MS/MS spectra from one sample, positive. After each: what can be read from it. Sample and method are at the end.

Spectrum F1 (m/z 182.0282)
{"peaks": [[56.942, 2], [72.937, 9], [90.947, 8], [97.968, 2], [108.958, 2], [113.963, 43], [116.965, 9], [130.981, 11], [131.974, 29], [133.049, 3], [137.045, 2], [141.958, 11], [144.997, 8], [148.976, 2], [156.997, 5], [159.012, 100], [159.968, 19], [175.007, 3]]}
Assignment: Likely inorganic or metal-containing ion. This scan alone may not settle the call. Confidence 0.78. Elutes at 48 s.

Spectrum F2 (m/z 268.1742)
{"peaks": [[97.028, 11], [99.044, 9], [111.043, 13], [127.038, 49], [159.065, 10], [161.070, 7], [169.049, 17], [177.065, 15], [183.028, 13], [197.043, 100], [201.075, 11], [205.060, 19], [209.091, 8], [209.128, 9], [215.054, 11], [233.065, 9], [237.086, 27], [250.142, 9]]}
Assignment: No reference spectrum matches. Formula: undetermined. Elutes at 65 s.

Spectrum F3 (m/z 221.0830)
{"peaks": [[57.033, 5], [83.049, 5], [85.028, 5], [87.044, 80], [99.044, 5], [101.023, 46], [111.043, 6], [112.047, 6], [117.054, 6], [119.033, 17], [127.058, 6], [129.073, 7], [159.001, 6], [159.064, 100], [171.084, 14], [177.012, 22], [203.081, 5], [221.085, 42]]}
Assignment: Ion C9H17O4S+, likely [M]+ of C9H17O4S; structure open. Confidence 0.84. Elutes at 70 s.
Peak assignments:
- 57.033 C3H5O+
- 83.049 C5H7O+
- 85.028 C4H5O2+
- 87.044 C4H7O2+
- 99.044 C5H7O2+
- 101.023 C4H5O3+
- 111.043 C6H7O2+
- 117.054 C5H9O3+
- 119.033 C4H7O4+
- 127.058 C7H11S+ (loss of C2H6O4)
- 129.073 C7H13S+ (loss of C2H4O4)
- 159.064 C7H11O4+ (loss of C2H6S)
- 221.085 C9H17O4S+ (precursor)

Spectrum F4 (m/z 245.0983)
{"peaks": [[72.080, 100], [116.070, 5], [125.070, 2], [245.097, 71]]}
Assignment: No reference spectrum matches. Formula: undetermined. Elutes at 57 s.

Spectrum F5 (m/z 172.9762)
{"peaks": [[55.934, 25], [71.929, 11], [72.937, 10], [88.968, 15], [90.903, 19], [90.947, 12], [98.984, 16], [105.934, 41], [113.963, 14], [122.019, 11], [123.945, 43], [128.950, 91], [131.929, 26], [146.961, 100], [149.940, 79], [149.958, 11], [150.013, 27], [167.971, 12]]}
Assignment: Likely inorganic or metal-containing ion. Confidence 0.80. Elutes at 50 s.

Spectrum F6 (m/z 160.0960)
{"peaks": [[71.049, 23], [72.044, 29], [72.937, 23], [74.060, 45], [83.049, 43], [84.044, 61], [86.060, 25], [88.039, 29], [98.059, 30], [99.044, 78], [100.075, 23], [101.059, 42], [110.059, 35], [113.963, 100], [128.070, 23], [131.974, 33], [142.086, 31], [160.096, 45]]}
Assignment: The ion is C7H14NO3+. Possibly formed in the source. Confidence 1.00. Elutes at 58 s.
Peak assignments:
- 71.049 C4H7O+ (loss of C3H7NO2)
- 72.044 C3H6NO+ (loss of C4H8O2)
- 74.060 C3H8NO+ (loss of C4H6O2)
- 83.049 C5H7O+ (loss of C2H7NO2)
- 84.044 C4H6NO+ (loss of C3H8O2)
- 86.060 C4H8NO+ (loss of C3H6O2)
- 88.039 C3H6NO2+ (loss of C4H8O)
- 98.059 C5H8NO+ (loss of C2H6O2)
- 99.044 C5H7O2+ (loss of C2H7NO)
- 100.075 C5H10NO+ (loss of C2H4O2)
- 101.059 C5H9O2+ (loss of C2H5NO)
- 110.059 C6H8NO+ (loss of CH6O2)
- 128.070 C6H10NO2+ (loss of CH4O)
- 142.086 C7H12NO2+ (loss of H2O)
- 160.096 C7H14NO3+ (precursor)

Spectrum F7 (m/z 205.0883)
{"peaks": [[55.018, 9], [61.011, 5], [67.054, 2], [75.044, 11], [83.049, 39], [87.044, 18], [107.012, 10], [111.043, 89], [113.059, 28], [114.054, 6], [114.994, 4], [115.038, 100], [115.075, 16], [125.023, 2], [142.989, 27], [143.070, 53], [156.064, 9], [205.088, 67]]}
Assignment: Tentative composition C9H17O3S+. Confidence 0.60. Elutes at 69 s.
Peak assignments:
- 55.018 C3H3O+
- 61.011 C2H5S+
- 75.044 C3H7O2+
- 83.049 C5H7O+
- 87.044 C4H7O2+
- 111.043 C6H7O2+ (loss of C3H10OS)
- 113.059 C6H9O2+ (loss of C3H8OS)
- 115.038 C5H7O3+ (loss of C4H10S)
- 115.075 C6H11O2+ (loss of C3H6OS)
- 143.070 C7H11O3+ (loss of C2H6S)
- 205.088 C9H17O3S+ (precursor)
Chance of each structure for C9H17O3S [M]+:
- COC(=O)CCC(=O)CC[S+](C)C (in silico) 0.14
- none of these 0.86

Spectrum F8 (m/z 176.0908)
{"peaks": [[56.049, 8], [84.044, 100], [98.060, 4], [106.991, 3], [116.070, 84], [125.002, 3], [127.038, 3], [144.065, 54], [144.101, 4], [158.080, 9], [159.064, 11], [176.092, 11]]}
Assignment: Tentatively dimethyl 2-aminopentanedioate, COC(=O)CCC(N)C(=O)OC (C7H13NO4, [M+H]+). Likely class: Carboxylic acids and derivatives. Confidence 0.70. Elutes at 68 s.
Peak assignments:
- 56.049 C3H6N+
- 84.044 C4H6NO+ (loss of C3H8O3)
- 116.070 C5H10NO2+ (loss of C2H4O2)
- 144.065 C6H10NO3+ (loss of CH4O)
- 158.080 C7H12NO3+ (loss of H2O)
- 159.064 C7H11O4+ (loss of NH3)
- 176.092 C7H14NO4+ (precursor)
Chance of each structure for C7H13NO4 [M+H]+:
- dimethyl 2-aminopentanedioate, COC(=O)CCC(N)C(=O)OC 0.70
- none of these 0.30

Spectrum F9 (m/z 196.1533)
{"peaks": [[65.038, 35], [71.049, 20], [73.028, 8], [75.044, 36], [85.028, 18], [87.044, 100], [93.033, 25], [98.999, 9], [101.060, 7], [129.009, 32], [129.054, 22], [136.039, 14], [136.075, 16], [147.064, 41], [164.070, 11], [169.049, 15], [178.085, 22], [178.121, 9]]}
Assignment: Tentative composition C8H22NO4+. The call may need more than this one scan. Confidence 0.71. Elutes at 66 s.
Peak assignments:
- 65.038 C5H5+
- 71.049 C4H7O+
- 73.028 C3H5O2+
- 75.044 C3H7O2+
- 85.028 C4H5O2+
- 87.044 C4H7O2+
- 101.060 C5H9O2+ (loss of C3H13NO2)

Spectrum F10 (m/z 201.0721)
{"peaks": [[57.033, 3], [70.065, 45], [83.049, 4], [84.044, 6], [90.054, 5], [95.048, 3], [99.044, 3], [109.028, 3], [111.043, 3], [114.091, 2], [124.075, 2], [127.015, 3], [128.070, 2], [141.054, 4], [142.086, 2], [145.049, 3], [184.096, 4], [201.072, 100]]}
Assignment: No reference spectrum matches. Formula: undetermined. Small ions: 145.049 C6H9O4+, 128.070 C6H10NO2+, 124.075 C7H10NO+, 57.033 C3H5O+. Elutes at 69 s.

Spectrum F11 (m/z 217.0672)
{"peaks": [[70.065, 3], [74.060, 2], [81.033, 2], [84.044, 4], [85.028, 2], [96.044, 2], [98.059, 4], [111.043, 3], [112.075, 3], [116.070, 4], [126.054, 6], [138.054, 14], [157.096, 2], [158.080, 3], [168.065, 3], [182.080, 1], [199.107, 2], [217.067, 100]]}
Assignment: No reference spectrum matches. Formula: undetermined. Small ions: 138.054 C7H8NO2+, 126.054 C6H8NO2+, 98.059 C5H8NO+, 84.044 C4H6NO+, 81.033 C5H5O+, 74.060 C3H8NO+. Elutes at 53 s.

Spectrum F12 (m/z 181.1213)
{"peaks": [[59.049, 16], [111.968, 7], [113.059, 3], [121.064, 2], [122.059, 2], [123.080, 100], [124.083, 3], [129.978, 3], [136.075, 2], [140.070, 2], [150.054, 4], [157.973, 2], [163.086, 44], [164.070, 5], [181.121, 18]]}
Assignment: Ion C11H17O2+, likely [M+H]+ of C11H16O2; structure open. This scan alone may not settle the call. Confidence 0.82. Elutes at 70 s.
Peak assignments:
- 59.049 C3H7O+
- 123.080 C8H11O+ (loss of C3H6O)
- 181.121 C11H17O2+ (precursor)

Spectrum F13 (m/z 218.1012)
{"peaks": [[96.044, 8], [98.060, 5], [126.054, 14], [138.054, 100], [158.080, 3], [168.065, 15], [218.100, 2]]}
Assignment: Tentatively COC1C(CO)OC(O)C(NC(C)=O)C1O or a related isomer (C9H17NO6, [M+H-H2O]+). Likely class: Organooxygen compounds. Confidence 0.50. Elutes at 57 s.
Peak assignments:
- 96.044 C5H6NO+
- 98.060 C5H8NO+
- 126.054 C6H8NO2+ (loss of C3H8O3)
- 138.054 C7H8NO2+ (loss of C2H8O3)
- 168.065 C8H10NO3+ (loss of CH6O2)
- 218.100 C9H16NO5+ (precursor)
Chance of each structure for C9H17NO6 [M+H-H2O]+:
- COC1C(CO)OC(O)C(NC(C)=O)C1O 0.16
- COC1C(O)C(CO)OC(O)C1NC(C)=O 0.16
- COCC1OC(O)C(NC(C)=O)C(O)C1O 0.09
- Methyl 2-acetamido-2-deoxy-glucopyranoside, COC1OC(CO)C(O)C(O)C1NC(C)=O 0.07
- none of these 0.52

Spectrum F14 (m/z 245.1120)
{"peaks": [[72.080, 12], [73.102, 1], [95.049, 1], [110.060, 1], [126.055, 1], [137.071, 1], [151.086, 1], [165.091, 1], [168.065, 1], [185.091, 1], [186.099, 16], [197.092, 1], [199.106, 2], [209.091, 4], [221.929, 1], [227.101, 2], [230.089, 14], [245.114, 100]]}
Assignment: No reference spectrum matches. Formula: undetermined. Mass differences fit 2 H2O to 209.091, CH2O2 to 199.106. Small ions: 168.065 C8H10NO3+, 126.055 C6H8NO2+, 110.060 C6H8NO+, 95.049 C6H7O+, 72.080 C4H10N+. Elutes at 47 s.

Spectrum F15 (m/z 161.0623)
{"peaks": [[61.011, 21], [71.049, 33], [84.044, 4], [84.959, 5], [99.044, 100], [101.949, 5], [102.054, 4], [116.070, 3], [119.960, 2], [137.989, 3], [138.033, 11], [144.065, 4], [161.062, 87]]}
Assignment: Tentative composition C7H13O2S+. This scan alone may not settle the call. Confidence 0.74. Elutes at 48 s.
Peak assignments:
- 61.011 C2H5S+
- 71.049 C4H7O+ (loss of C3H6OS)
- 99.044 C5H7O2+ (loss of C2H6S)
- 161.062 C7H13O2S+ (precursor)

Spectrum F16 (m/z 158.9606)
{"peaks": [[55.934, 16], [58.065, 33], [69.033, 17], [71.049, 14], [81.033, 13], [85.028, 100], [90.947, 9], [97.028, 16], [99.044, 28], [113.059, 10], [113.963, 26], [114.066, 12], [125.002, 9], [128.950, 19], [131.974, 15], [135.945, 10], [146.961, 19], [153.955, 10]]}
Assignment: Likely inorganic or metal-containing ion. This scan alone may not settle the call. Confidence 0.78. Elutes at 53 s.

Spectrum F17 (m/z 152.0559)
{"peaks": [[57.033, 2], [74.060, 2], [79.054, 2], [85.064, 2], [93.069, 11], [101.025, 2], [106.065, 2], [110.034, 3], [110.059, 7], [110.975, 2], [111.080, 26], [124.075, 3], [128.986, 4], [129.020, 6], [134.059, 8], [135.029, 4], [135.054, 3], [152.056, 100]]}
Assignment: The ion is C5H6N5O+. This scan alone may not settle the call. Elutes at 54 s.

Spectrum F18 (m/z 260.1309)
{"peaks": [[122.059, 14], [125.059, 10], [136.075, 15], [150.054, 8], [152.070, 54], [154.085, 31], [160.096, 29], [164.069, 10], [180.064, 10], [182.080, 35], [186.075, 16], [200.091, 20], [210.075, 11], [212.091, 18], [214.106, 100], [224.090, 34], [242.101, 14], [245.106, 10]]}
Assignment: Ion C11H19N2O5+, likely [M+H]+ of C11H18N2O5; structure open. What was isolated is the M+1 isotope of that ion. Confidence 0.88. Elutes at 48 s.

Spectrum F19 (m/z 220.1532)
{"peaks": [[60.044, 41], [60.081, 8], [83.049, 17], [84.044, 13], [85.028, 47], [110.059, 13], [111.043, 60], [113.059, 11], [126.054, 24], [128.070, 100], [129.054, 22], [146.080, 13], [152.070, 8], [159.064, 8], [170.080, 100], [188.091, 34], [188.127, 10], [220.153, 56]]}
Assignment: Ion C10H22NO4+, likely [M+H]+ of C10H21NO4; structure open. Elutes at 65 s.

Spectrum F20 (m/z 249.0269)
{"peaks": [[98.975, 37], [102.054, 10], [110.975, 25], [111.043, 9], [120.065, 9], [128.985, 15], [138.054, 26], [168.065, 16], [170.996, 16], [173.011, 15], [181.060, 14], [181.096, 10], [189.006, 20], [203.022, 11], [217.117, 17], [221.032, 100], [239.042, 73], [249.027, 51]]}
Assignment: Reads as calcium adduct ion (CaC7H13O7+). Confidence 0.84. Elutes at 57 s.

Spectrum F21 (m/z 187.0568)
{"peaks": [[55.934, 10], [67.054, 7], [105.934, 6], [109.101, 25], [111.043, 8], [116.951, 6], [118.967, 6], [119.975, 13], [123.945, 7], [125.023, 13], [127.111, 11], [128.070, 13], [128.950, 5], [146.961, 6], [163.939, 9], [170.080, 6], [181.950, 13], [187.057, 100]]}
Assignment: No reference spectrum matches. Formula: undetermined. Elutes at 50 s.

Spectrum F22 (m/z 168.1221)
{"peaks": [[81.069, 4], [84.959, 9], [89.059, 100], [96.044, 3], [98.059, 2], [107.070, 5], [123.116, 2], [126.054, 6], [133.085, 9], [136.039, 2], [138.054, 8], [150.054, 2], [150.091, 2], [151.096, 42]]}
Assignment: [M+NH4]+ of C6H14O4, probably Triethylene glycol, OCCOCCOCCO. Likely class: Organooxygen compounds. Confidence 0.79. Elutes at 67 s.
Peak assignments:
- 89.059 C4H9O2+ (piece *CCOCCO)
- 107.070 C4H11O3+ (piece *OCCOCCO)
- 133.085 C6H13O3+ (loss of H2O + NH3)
- 151.096 C6H15O4+ (loss of NH3)
Chance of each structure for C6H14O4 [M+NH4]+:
- Triethylene glycol, OCCOCCOCCO 0.79
- none of these 0.21

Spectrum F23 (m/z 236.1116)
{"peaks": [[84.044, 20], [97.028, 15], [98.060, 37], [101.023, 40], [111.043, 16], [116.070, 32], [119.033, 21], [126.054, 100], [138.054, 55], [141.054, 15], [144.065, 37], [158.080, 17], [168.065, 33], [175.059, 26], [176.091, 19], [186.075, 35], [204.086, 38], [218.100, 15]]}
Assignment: [M+H]+ of C9H17NO6; probably Methyl 2-acetamido-2-deoxy-glucopyranoside, COC1OC(CO)C(O)C(O)C1NC(C)=O or a near isomer. Likely class: Organooxygen compounds. Confidence 0.73. Elutes at 61 s.
Peak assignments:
- 84.044 C4H6NO+
- 97.028 C5H5O2+
- 98.060 C5H8NO+
- 101.023 C4H5O3+
- 111.043 C6H7O2+
- 116.070 C5H10NO2+
- 119.033 C4H7O4+
- 126.054 C6H8NO2+
- 138.054 C7H8NO2+ (loss of C2H10O4)
- 141.054 C7H9O3+ (loss of C2H9NO3)
- 144.065 C6H10NO3+ (loss of C3H8O3)
- 158.080 C7H12NO3+ (loss of C2H6O3)
- 168.065 C8H10NO3+ (loss of CH8O3)
- 175.059 C7H11O5+ (loss of C2H7NO)
- 176.091 C7H14NO4+ (loss of C2H4O2)
- 186.075 C8H12NO4+ (loss of CH6O2)
- 204.086 C8H14NO5+ (loss of CH4O)
- 218.100 C9H16NO5+ (loss of H2O)

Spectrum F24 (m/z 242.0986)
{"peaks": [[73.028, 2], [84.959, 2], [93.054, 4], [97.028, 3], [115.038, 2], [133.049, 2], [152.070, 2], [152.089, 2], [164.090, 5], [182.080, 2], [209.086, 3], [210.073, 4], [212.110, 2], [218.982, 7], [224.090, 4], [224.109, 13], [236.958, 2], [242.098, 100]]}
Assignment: The ion is C9H17NNaO5+. This ion alone may not settle the call. Elutes at 47 s.

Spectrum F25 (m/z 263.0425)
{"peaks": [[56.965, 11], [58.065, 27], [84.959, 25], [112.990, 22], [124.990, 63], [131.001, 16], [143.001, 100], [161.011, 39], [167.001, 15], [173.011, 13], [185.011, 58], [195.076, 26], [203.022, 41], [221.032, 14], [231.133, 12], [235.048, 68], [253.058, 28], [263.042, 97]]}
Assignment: Reads as calcium adduct ion (CaC8H15O7+). Confidence 0.76. Elutes at 60 s.

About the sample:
Source given for the study: environmental samples
Study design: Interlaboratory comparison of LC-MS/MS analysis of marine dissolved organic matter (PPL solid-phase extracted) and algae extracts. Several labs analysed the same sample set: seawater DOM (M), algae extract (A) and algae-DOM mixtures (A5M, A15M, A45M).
Sample metadata: method: laboratory 30; material: algae extract 5% in marine DOM; extract: PPL solid-phase extraction
Study: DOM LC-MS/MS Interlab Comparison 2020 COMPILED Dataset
